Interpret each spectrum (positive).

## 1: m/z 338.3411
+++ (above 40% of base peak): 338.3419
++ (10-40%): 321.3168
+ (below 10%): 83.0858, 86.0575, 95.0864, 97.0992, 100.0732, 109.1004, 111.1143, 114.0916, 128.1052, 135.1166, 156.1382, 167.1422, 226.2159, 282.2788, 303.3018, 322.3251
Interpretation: Composition C22H44NO+; not identified further. This scan alone may not settle the call. Observed at 8.4 min.

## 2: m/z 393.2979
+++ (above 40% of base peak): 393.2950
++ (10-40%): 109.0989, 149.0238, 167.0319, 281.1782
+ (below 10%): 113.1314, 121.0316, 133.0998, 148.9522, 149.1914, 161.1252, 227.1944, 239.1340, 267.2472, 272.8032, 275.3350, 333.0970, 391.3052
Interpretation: Composition C22H42NaO4+; not identified further. This scan alone may not settle the call. Observed at 8.4 min.

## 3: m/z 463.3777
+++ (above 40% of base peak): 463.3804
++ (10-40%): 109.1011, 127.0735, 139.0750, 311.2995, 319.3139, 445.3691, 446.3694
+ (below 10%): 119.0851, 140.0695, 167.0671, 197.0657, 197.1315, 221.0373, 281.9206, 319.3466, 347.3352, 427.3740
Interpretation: Ion formula probably C29H51O4+. Observed at 8.5 min.

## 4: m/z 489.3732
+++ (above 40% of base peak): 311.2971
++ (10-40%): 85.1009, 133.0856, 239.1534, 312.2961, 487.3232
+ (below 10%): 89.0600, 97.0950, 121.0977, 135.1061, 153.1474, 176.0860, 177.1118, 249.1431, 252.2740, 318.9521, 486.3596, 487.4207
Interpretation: Low-mass fragments fit 89.0600 C4H9O2+, 85.1009 C6H13+. Observed at 8.5 min.

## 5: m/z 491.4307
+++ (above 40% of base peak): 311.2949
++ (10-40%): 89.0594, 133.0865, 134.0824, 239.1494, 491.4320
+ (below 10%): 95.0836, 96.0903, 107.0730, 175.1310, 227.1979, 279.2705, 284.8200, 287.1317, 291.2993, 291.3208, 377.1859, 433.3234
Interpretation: Composition C28H59O6+; not identified further. This scan alone may not settle the call. Much of the strong signal is not assigned to this ion. Observed at 8.5 min.

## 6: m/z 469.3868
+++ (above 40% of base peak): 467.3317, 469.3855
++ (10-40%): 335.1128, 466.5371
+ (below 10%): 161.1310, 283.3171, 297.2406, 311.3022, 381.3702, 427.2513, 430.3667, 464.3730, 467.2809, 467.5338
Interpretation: Ion formula probably C26H54NaO5+. Another ion of the same compound would help confirm this. Observed at 8.5 min.

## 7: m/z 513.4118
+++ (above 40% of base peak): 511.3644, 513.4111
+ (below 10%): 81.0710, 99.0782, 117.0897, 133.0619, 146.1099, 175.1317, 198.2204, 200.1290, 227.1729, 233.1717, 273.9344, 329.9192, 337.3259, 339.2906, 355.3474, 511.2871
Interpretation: Ion formula probably C28H58NaO6+. Another ion of the same compound would help confirm this. Observed at 8.5 min.

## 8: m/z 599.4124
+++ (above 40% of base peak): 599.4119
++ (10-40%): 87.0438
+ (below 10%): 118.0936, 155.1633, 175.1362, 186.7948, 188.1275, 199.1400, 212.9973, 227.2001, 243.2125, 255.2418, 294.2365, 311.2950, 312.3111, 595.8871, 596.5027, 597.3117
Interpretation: Ion formula probably C33H59O9+. This scan alone may not settle the call. Observed at 8.5 min.

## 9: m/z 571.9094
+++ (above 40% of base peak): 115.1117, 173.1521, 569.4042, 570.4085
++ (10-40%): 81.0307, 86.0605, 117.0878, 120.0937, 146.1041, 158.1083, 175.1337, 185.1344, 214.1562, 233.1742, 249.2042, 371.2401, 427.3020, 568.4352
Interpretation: Low-mass fragments fit 86.0605 C4H8NO+. Observed at 8.5 min.

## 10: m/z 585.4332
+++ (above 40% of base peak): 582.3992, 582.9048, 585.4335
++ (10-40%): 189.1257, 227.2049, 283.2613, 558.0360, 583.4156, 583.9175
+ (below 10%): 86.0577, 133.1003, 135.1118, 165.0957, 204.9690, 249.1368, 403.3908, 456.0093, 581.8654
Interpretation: Ion formula probably C33H61O8+. This scan alone may not settle the call. Observed at 8.5 min.

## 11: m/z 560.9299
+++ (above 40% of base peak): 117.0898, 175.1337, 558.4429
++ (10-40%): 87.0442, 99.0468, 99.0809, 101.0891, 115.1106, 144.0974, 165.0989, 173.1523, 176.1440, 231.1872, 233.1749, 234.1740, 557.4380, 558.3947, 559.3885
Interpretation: Low-mass fragments fit 99.0809 C6H11O+, 87.0442 C4H7O2+. Observed at 8.5 min.

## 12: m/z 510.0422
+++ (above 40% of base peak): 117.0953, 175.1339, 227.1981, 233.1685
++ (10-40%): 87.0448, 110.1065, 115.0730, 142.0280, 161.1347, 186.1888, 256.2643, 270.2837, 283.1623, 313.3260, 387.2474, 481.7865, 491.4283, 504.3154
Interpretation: Low-mass fragments fit 87.0448 C4H7O2+. Observed at 8.5 min.

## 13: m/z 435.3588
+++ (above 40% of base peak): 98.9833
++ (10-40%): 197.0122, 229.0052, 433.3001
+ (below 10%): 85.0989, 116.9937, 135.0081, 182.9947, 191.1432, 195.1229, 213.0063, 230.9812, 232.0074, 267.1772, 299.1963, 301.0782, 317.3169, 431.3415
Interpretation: Tentatively Tris(2-ethylhexyl)phosphate, CCCCC(CC)COP(=O)(OCC(CC)CCCC)OCC(CC)CCCC (C24H51O4P, [M+H]+). Observed at 8.6 min.
Annotated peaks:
98.9833: H4O4P+
191.1432: C13H19O+
Structure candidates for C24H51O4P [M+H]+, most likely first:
Tris(2-ethylhexyl)phosphate, CCCCC(CC)COP(=O)(OCC(CC)CCCC)OCC(CC)CCCC: 62%
dodecyl dihexyl phosphate, CCCCCCCCCCCCOP(=O)(OCCCCCC)OCCCCCC: 8%
trioctyl phosphate, CCCCCCCCOP(=O)(OCCCCCCCC)OCCCCCCCC: 6%
didodecyl hydrogen phosphate, CCCCCCCCCCCCOP(=O)(O)OCCCCCCCCCCCC: 3%
something else: 21%

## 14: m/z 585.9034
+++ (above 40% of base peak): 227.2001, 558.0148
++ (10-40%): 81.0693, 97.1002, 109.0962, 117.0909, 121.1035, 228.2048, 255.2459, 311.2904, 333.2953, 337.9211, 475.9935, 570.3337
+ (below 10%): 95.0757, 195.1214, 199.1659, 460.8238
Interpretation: Low-mass fragments fit 97.1002 C7H13+, 81.0693 C6H9+. Observed at 8.6 min.

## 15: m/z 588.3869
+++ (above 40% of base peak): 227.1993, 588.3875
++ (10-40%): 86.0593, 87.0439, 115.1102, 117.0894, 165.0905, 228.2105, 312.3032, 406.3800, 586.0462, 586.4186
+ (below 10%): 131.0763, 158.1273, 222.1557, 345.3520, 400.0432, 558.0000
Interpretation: Low-mass fragments fit 87.0439 C4H7O2+, 86.0593 C4H8NO+. Observed at 8.6 min.

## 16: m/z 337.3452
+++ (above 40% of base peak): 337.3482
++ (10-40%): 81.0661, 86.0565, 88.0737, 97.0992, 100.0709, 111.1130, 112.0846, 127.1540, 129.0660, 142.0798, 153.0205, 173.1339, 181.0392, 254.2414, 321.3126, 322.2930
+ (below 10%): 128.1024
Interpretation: Ion formula probably C23H45O+. This scan alone may not settle the call. Much of the strong signal is not assigned to this ion. Observed at 8.6 min.

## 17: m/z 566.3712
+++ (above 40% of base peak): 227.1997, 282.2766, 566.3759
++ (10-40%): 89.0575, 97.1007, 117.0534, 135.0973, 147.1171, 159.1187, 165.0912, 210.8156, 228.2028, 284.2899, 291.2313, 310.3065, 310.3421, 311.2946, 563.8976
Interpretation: Low-mass fragments fit 147.1171 C11H15+, 117.0534 C5H9O3+, 97.1007 C7H13+. Observed at 8.6 min.

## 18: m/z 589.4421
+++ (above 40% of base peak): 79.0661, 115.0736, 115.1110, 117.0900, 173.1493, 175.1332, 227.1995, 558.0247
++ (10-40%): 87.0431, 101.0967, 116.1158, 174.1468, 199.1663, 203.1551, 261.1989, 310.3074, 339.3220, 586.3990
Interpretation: Ion formula probably C36H61O6+. This scan alone may not settle the call. Observed at 8.6 min.

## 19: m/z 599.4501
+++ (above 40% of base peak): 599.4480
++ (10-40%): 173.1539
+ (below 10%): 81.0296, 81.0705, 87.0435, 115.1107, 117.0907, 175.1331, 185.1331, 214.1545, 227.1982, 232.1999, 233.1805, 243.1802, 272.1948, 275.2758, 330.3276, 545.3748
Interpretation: Ion formula probably C32H64NaO8+. This scan alone may not settle the call. Observed at 8.7 min.

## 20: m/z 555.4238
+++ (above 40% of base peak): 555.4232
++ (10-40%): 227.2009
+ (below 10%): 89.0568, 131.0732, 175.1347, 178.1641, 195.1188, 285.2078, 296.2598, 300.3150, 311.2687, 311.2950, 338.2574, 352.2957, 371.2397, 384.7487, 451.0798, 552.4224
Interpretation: Tentatively CCCCCCCCCCCC(=O)OCCOCCOCCOCCOCCOCCCCCCCC or a related isomer (C30H60O7, [M+Na]+). This scan alone may not settle the call. Observed at 8.7 min.
Annotated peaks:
227.2009: C14H27O2+
311.2950: C20H39O2+
371.2397: C18H36NaO6+
555.4232: C30H60NaO7+ precursor
Structure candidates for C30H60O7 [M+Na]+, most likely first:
CCCCCCCCCCCC(=O)OCCOCCOCCOCCOCCOCCCCCCCC: 63%
something else: 37%

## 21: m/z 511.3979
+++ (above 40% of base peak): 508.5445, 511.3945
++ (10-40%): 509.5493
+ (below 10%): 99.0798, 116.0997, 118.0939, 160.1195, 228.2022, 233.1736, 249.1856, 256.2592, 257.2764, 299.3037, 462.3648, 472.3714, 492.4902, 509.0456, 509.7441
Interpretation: Ion formula probably C28H56NaO6+. This scan alone may not settle the call. Observed at 8.7 min.

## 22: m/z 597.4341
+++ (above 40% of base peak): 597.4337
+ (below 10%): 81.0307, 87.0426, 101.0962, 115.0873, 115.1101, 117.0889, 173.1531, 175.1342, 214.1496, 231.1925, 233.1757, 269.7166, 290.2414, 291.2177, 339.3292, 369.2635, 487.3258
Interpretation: Ion formula probably C32H62NaO8+. Another ion of the same compound would help confirm this. Observed at 8.7 min.

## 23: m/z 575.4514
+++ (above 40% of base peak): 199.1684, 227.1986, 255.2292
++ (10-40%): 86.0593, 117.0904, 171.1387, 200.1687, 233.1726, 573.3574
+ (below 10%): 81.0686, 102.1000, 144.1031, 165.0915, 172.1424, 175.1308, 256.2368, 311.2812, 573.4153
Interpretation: Ion formula probably C32H63O8+. This scan alone may not settle the call. Observed at 8.7 min.

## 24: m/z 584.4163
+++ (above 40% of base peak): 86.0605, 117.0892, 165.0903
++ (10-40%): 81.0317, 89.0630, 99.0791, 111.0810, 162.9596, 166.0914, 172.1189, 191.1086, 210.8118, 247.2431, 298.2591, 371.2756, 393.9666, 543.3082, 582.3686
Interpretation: Ion formula probably C32H58NO8+. Much of the strong signal is not assigned to this ion. Observed at 8.7 min.

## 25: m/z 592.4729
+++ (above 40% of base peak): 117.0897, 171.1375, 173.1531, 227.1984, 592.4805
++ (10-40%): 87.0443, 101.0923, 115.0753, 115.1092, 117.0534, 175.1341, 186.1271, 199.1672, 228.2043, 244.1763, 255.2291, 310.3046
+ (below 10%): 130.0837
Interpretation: Low-mass fragments fit 117.0534 C5H9O3+, 87.0443 C4H7O2+. Observed at 8.7 min.

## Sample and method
Organism: Homo sapiens
MS platform: maXis
Study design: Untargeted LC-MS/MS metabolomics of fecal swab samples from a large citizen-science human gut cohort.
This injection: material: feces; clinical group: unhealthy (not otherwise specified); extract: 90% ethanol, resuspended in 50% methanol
Title: AmericanGut3K dataset
Keywords: Fecal
